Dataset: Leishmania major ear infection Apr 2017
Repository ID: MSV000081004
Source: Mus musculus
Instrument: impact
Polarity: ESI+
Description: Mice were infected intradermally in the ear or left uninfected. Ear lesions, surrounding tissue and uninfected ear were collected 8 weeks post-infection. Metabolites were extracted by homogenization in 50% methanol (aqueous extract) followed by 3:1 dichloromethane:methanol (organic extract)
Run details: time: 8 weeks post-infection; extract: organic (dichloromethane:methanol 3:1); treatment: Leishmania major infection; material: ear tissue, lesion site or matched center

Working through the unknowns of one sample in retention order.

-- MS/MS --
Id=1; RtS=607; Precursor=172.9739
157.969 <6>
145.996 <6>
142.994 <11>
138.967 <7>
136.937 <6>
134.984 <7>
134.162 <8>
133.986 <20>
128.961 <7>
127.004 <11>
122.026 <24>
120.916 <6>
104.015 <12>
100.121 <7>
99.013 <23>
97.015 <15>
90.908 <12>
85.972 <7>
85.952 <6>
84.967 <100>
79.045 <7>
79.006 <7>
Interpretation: Likely inorganic or metal-containing ion. This scan alone may not settle the call. Estimated probability 0.77.

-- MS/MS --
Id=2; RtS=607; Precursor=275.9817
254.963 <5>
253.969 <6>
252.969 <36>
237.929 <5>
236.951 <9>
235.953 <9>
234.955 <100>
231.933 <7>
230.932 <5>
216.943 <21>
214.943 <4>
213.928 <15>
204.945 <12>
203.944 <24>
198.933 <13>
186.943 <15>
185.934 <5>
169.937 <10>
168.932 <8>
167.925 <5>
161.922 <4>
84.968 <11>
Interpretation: Likely inorganic or metal-containing ion. This scan alone may not settle the call. Estimated probability 0.78.

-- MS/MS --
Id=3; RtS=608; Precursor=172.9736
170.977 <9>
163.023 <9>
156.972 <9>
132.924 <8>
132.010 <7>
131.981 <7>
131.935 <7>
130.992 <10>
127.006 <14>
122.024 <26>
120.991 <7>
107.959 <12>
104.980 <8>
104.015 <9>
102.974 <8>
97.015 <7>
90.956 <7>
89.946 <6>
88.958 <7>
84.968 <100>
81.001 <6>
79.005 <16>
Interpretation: Likely inorganic or metal-containing ion. This scan alone may not settle the call. Estimated probability 0.78.

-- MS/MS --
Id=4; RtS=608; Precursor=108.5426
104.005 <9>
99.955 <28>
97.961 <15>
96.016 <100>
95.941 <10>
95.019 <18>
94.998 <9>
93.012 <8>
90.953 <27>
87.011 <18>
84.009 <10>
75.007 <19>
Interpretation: No formula scored well. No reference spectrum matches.

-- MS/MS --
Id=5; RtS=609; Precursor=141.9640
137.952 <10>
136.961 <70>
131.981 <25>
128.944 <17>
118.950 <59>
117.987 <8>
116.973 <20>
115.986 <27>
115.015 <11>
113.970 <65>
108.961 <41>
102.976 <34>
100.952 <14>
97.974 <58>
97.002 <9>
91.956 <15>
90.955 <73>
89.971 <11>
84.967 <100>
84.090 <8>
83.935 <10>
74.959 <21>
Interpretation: Likely inorganic or metal-containing ion. Estimated probability 0.80.

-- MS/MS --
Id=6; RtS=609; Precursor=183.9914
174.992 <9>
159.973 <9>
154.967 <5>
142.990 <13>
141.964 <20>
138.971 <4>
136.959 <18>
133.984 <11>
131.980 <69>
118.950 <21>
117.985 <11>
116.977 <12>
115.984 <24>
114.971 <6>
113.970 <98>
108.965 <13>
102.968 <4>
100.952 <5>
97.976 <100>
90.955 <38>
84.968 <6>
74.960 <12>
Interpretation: Likely inorganic or metal-containing ion. Estimated probability 0.80.

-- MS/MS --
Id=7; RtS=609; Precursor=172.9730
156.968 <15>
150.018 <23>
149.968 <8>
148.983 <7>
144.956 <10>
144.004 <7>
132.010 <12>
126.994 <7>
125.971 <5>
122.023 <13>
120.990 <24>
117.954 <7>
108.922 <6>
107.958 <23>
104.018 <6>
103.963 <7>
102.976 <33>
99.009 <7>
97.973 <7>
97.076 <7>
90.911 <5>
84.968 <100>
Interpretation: Likely inorganic or metal-containing ion. This scan alone may not settle the call. Estimated probability 0.78.

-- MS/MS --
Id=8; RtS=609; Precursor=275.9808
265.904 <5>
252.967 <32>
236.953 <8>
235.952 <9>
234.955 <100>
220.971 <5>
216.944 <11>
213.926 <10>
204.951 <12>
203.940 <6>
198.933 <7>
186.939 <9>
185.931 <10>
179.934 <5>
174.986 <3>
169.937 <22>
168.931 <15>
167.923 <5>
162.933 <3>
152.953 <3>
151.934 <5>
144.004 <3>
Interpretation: Likely inorganic or metal-containing ion. This scan alone may not settle the call. Estimated probability 0.78.

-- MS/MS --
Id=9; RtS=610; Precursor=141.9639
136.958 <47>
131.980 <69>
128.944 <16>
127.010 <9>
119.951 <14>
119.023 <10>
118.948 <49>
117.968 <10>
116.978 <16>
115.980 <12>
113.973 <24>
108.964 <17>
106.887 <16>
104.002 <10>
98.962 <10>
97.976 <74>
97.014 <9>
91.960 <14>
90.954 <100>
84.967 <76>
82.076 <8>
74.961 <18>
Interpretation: Likely inorganic or metal-containing ion. Estimated probability 0.80.

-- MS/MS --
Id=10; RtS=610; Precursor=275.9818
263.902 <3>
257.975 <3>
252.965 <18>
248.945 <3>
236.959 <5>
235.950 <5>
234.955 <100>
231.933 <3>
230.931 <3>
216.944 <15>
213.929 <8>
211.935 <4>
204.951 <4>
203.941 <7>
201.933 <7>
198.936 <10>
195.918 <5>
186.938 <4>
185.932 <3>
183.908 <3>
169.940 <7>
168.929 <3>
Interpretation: Likely inorganic or metal-containing ion. Estimated probability 0.80.

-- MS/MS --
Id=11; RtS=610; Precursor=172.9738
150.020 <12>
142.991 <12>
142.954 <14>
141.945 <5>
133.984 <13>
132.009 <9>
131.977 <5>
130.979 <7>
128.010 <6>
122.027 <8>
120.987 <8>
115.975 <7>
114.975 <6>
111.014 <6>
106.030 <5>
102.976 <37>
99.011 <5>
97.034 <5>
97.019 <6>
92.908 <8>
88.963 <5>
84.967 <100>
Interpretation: Likely inorganic or metal-containing ion. This scan alone may not settle the call. Estimated probability 0.77.

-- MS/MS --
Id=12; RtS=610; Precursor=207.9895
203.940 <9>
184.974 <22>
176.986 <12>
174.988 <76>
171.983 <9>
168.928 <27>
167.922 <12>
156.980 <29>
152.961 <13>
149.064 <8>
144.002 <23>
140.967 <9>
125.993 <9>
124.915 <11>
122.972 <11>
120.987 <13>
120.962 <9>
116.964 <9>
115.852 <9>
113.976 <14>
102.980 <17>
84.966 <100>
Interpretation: Likely inorganic or metal-containing ion. This scan alone may not settle the call. Estimated probability 0.70.

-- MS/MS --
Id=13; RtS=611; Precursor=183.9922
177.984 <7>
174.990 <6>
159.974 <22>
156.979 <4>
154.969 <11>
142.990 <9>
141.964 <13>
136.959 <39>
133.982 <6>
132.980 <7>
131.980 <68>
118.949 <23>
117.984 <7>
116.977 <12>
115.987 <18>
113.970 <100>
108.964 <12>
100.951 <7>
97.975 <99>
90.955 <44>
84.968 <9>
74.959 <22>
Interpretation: Likely inorganic or metal-containing ion. Estimated probability 0.80.

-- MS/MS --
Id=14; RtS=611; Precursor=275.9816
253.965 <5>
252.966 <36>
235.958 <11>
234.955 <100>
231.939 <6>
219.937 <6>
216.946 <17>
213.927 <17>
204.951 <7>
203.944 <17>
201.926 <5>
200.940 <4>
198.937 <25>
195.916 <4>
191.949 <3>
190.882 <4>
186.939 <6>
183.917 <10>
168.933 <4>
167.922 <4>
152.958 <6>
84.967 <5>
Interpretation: Likely inorganic or metal-containing ion. Estimated probability 0.80.

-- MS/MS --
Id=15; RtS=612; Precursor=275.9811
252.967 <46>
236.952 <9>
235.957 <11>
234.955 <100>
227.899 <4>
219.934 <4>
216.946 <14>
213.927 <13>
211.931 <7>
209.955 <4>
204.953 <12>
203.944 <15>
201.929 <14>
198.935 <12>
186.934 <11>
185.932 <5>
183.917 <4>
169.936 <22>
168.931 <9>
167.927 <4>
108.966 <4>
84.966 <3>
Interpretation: Likely inorganic or metal-containing ion. This scan alone may not settle the call. Estimated probability 0.78.

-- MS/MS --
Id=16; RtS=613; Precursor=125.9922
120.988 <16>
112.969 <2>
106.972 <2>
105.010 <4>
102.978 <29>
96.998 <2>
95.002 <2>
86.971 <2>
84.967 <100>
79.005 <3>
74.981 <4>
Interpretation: Likely inorganic or metal-containing ion. Estimated probability 0.80.

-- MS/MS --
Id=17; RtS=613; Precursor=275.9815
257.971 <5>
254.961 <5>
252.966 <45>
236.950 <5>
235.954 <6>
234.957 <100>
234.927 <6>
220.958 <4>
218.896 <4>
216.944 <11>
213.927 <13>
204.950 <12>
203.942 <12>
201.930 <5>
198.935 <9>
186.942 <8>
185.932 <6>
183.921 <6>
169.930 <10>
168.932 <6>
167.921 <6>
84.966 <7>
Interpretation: Likely inorganic or metal-containing ion. This scan alone may not settle the call. Estimated probability 0.78.

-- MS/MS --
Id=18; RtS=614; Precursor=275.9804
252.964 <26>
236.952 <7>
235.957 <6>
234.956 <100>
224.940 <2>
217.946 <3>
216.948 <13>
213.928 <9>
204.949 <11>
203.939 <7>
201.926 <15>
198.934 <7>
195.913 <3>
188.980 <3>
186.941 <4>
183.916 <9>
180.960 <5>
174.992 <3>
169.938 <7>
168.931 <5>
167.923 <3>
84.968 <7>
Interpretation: Likely inorganic or metal-containing ion. Estimated probability 0.80.

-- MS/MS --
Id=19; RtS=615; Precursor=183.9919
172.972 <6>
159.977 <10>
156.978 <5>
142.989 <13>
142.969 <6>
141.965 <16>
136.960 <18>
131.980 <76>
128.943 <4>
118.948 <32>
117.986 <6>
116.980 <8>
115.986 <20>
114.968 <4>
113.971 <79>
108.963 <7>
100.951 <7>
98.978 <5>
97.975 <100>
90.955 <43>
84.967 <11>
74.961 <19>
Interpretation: Likely inorganic or metal-containing ion. Estimated probability 0.80.

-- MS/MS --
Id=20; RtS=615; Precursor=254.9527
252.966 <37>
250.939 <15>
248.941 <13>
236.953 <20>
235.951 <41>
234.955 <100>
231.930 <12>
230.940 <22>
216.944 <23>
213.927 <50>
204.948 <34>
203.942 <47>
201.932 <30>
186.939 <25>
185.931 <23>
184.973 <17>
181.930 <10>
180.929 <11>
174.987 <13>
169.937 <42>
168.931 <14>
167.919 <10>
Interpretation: Likely inorganic or metal-containing ion. This scan alone may not settle the call. Estimated probability 0.78.

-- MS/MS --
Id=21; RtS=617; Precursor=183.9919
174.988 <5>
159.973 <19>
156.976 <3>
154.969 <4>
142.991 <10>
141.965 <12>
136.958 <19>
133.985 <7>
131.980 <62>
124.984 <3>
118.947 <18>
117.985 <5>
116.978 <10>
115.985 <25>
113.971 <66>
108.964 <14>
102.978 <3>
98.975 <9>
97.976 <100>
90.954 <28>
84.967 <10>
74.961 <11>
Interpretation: Likely inorganic or metal-containing ion. Estimated probability 0.80.

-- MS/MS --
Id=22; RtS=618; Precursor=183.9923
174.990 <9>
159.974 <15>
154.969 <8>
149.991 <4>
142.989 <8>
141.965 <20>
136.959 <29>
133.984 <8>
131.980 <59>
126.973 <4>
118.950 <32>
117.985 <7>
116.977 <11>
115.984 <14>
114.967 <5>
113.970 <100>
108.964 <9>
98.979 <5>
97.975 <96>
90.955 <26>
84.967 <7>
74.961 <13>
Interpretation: Likely inorganic or metal-containing ion. Estimated probability 0.80.
